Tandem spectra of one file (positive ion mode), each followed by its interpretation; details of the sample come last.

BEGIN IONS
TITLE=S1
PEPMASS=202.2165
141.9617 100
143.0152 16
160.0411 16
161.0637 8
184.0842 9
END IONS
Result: Best ion formula, uncertain: C12H28NO+. Some main peaks are unassigned, so the spectrum may be mixed. RT 632 s.

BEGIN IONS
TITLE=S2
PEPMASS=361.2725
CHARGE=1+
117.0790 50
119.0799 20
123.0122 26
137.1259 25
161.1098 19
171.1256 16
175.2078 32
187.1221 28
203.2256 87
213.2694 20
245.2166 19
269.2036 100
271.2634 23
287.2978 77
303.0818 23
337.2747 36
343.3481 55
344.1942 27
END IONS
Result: Best ion formula, uncertain: C23H37O3+. Some main peaks are unassigned, so the spectrum may be mixed. RT 718 s.

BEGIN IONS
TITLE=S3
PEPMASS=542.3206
104.1066 5 C5H14NO+
146.9817 100 C2H5NaO4P+
184.0732 3
337.2733 58 C21H37O3+
359.2557 8
427.2086 3
483.2473 44 C23H41NaO7P+
486.2820 19
542.3175 5 precursor
END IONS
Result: Likely formula C26H50NO7P ([M+Na]+, ion C26H50NNaO7P+). Class: Glycerophospholipids. (p = 0.94). RT 965 s.

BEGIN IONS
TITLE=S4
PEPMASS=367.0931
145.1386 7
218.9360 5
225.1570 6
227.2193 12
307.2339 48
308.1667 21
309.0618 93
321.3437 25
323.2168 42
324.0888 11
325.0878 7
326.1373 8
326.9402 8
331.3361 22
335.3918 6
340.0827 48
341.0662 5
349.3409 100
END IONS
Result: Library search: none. Formula: undetermined. Mass differences fit HCN to 340.0827, HNCO to 324.0888. RT 686 s.

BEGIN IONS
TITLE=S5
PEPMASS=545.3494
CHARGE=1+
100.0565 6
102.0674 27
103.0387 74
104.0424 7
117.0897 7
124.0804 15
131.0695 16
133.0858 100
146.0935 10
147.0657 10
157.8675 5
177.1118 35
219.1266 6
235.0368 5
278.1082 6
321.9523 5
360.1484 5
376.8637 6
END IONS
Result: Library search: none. Formula: undetermined. Low-mass fragments fit 133.0858 C6H13O3+, 103.0387 C4H7O3+. RT 759 s.

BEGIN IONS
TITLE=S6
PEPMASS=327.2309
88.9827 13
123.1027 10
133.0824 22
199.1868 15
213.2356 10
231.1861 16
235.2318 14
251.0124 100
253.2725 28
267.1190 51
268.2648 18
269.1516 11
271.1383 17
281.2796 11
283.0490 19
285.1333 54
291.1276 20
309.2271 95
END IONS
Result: Best ion formula, uncertain: C22H31O2+. A better scan would help confirm this. Some main peaks are unassigned, so the spectrum may be mixed. RT 722 s.

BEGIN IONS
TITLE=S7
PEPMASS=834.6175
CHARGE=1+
131.0700 6 C6H11O3+
133.0857 100 C6H13O3+
177.1119 20 C8H17O4+
184.0729 27 C9H12O4+•
END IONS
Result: Likely formula C41H84O15 ([M+NH4]+, ion C41H88NO15+). (p = 0.73). RT 1077 s.
Ranked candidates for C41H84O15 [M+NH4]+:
CCCCCCCCCCCCCOCCOCCOCCOCCOCCOCCOCCOCCOCCOCCOCCOCCOCCOCCO: 30%
CC(C)CCCCCCCCCCOCCOCCOCCOCCOCCOCCOCCOCCOCCOCCOCCOCCOCCOCCO: 9%
not listed: 61%

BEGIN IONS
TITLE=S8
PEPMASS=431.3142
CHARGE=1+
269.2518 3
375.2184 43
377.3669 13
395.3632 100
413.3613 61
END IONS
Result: Ion formula C27H43O4+; adduct and structure open. A better scan would help confirm this. Some main peaks are unassigned, so the spectrum may be mixed. RT 748 s.

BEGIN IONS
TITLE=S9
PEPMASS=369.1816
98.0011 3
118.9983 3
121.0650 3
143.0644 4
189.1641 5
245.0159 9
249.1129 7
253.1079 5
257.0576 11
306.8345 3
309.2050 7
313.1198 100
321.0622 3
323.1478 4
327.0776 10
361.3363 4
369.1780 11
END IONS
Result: Best ion formula, uncertain: C21H25N2O4+. RT 661 s.

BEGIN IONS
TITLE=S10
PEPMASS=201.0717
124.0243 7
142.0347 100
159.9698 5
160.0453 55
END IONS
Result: Probably not a sample metabolite as such: magnesium adduct ion, MgC6H13N2O4+. (p = 0.81). RT 648 s.

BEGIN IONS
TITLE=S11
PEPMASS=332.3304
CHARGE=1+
119.0854 100 C9H11+
212.2371 23 C14H30N+
214.2530 4 C14H32N+
332.3311 74 precursor
END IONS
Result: [M]+ of C23H42N; probably dodecyl-[(4-ethylphenyl)methyl]-dimethylazanium, CCCCCCCCCCCC[N+](C)(C)Cc1ccc(CC)cc1 or a near isomer. Class: Benzene and substituted derivatives. (p = 0.72). RT 1070 s.
Ranked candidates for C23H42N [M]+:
dodecyl-[(4-ethylphenyl)methyl]-dimethylazanium, CCCCCCCCCCCC[N+](C)(C)Cc1ccc(CC)cc1: 72%
not listed: 28%

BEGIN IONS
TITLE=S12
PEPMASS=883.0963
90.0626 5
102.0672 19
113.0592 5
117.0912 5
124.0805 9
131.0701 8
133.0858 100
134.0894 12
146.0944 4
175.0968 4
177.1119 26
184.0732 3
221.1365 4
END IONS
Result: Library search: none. Formula: undetermined. Low-mass fragments fit 133.0858 C6H13O3+, 117.0912 C6H13O2+. RT 795 s.

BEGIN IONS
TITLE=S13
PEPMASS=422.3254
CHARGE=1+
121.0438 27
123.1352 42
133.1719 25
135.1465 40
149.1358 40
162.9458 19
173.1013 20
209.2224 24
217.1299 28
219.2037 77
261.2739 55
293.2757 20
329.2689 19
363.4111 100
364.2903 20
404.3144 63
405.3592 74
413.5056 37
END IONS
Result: Best ion formula, uncertain: C25H44NO4+. Some main peaks are unassigned, so the spectrum may be mixed. RT 938 s.

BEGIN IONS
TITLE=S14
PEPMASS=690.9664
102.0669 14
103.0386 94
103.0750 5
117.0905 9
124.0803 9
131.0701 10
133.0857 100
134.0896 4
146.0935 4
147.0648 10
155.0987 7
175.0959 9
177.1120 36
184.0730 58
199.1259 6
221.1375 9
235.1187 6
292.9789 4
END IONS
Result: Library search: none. Formula: undetermined. Low-mass fragments fit 131.0701 C6H11O3+, 103.0386 C4H7O3+. RT 677 s.

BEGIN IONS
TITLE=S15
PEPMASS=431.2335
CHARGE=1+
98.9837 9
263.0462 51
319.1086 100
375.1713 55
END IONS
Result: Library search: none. Formula candidates: C25H36O4P+ (score 0.34, explains 94%). Mass differences fit C4H8 to 375.1713. RT 921 s.

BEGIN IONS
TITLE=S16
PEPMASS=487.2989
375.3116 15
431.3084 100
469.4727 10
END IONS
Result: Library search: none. Formula candidates: C24H43N2O8+ (score 0.09, explains 52%). RT 669 s.

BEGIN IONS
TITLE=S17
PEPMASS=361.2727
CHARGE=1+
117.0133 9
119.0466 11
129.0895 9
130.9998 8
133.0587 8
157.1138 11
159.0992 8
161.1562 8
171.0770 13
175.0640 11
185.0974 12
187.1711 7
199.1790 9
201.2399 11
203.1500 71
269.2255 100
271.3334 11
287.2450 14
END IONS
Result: Best ion formula, uncertain: C23H37O3+. Some main peaks are unassigned, so the spectrum may be mixed. RT 952 s.

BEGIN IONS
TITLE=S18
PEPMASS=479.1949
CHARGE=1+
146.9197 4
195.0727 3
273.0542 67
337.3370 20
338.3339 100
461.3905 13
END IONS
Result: Best ion formula, uncertain: C21H37O8P2+. A better scan would help confirm this. Some main peaks are unassigned, so the spectrum may be mixed. RT 957 s.

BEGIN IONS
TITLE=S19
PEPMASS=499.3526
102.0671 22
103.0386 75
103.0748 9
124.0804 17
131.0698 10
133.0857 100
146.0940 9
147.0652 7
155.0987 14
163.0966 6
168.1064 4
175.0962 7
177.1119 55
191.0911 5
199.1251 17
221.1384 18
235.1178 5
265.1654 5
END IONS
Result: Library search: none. Formula candidates: C28H52O5P+ (score 0.21, explains 86%). Low-mass fragments fit 103.0386 C4H7O3+. RT 823 s.

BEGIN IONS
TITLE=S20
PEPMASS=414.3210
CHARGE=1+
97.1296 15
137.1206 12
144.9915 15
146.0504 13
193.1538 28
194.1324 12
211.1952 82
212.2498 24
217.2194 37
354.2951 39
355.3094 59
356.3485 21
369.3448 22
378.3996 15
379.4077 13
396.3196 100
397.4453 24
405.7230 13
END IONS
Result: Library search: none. Formula: undetermined. RT 730 s.

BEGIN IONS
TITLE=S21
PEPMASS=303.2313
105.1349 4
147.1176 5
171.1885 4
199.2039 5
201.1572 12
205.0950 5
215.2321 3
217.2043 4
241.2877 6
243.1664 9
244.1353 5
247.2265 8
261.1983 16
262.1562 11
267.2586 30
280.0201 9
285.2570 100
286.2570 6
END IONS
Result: Best ion formula, uncertain: C20H31O2+. A better scan would help confirm this. Some main peaks are unassigned, so the spectrum may be mixed. RT 623 s.

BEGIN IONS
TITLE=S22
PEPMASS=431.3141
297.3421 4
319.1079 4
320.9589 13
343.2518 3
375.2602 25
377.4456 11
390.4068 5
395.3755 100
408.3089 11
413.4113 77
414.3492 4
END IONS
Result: Ion formula C27H43O4+; adduct and structure open. A better scan would help confirm this. Some main peaks are unassigned, so the spectrum may be mixed. RT 666 s.

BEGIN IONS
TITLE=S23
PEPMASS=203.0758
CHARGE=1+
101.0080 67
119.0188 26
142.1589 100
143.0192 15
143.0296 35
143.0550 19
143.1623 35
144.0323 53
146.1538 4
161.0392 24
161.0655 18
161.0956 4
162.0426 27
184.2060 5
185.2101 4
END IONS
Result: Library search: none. Formula: undetermined. Mass differences fit C2H2O to 161.0655, C2H4O2 to 143.0550. RT 693 s.

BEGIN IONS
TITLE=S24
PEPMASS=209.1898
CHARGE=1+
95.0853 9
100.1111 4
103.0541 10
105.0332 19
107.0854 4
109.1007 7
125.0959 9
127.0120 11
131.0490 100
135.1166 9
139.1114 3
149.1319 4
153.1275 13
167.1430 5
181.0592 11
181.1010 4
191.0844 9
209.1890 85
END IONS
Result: Likely formula C14H24O ([M+H]+, ion C14H25O+). RT 639 s.

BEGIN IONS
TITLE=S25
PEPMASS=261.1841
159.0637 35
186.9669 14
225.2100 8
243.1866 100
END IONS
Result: Ion formula C17H25O2+; adduct and structure open. A better scan would help confirm this. Some main peaks are unassigned, so the spectrum may be mixed. RT 895 s.

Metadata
Sample origin: Papio anubis
Mass spectrometer: LTQ Orbitrap Velos (Thermo Scientific)
This injection: material: fetal cardiac tissue
Data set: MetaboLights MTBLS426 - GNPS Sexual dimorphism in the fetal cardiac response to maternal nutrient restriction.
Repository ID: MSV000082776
